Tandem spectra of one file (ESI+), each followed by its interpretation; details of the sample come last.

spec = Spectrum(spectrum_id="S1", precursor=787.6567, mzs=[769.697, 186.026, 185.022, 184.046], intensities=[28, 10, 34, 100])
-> Ion formula probably C45H90N2O6P+. The selected precursor is its M+2 isotope peak. tR 22.2 min.

spec = Spectrum(spectrum_id="S2", precursor_charge="1+", precursor=807.6322, mzs=[807.634, 748.561, 624.568, 602.587, 584.576, 146.982], intensities=[4, 41, 100, 2, 3, 10], ion=["precursor", "C42H80NNaO6P+ loss of C3H9N", "", "", "", "C2H5NaO4P+"])
-> A weak lead: SM 40:2;O2, C45H89N2O6P, [M+Na]+. (p = 0.51). tR 22.3 min.

spec = Spectrum(spectrum_id="S3", precursor_charge="1+", precursor=601.5172, mzs=[601.519, 545.493, 527.482, 339.289, 265.252, 263.237, 247.242, 245.226, 177.163, 175.148, 165.164, 163.148, 161.132, 151.148, 149.132, 147.117, 137.132, 135.117, 133.101, 123.117, 121.101, 119.085, 111.117, 109.101, 107.085, 97.101, 95.085, 93.069], intensities=[100, 13, 7, 2, 8, 13, 5, 4, 2, 3, 3, 5, 4, 4, 8, 3, 6, 11, 4, 11, 12, 2, 4, 16, 5, 8, 23, 5], ion=["precursor", "C36H65O3+ loss of C3H4O", "C36H63O2+ loss of C3H6O2", "C21H39O3+", "C18H33O+", "C18H31O+", "C18H31+", "C18H29+", "C13H21+", "C13H19+", "C12H21+", "C12H19+", "C12H17+", "C11H19+", "C11H17+", "C11H15+", "C10H17+", "C10H15+", "C10H13+", "C9H15+", "C9H13+", "C9H11+", "C8H15+", "C8H13+", "C8H11+", "C7H13+", "C7H11+", "C7H9+"])
-> Ion formula probably C39H69O4+. (p = 0.85). tR 22.4 min.

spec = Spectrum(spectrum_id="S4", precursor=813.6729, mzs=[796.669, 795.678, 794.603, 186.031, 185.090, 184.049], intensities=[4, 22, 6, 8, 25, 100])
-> A weak lead: SM 42:3;O2, C47H91N2O6P, [M+H]+. The selected precursor is its M+2 isotope peak. (p = 0.60). tR 22.4 min.

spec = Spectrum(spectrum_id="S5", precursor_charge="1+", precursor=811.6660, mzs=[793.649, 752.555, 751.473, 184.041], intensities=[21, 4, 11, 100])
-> Ion formula probably C47H92N2O6P+. A better scan would help confirm this. tR 22.4 min.

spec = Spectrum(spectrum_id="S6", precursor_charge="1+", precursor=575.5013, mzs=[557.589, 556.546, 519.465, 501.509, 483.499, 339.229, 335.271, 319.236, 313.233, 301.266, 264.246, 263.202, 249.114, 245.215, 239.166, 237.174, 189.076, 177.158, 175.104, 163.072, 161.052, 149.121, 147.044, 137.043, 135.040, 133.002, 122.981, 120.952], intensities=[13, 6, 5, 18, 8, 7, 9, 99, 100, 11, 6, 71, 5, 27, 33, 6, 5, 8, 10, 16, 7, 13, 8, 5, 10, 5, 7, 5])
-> Ion formula probably C37H67O4+. A better scan would help confirm this. Much of the strong signal is not assigned to this ion. tR 22.4 min.

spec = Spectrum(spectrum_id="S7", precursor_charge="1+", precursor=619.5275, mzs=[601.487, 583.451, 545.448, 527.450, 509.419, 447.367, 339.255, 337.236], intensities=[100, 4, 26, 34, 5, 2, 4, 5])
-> Composition C39H71O5+; not identified further. A better scan would help confirm this. Much of the strong signal is not assigned to this ion. tR 22.4 min.

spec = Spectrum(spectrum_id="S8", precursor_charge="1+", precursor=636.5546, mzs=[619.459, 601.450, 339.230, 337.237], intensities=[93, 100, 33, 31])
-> Ion formula probably C39H74NO5+. A better scan would help confirm this. Much of the strong signal is not assigned to this ion. tR 22.5 min.

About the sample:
Sample origin: Homo sapiens
Acquired on: LTQ Velos ETD
Method: LC-MS/MS lipidomics positive mode
Clinical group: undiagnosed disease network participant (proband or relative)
Material: blood plasma
Title: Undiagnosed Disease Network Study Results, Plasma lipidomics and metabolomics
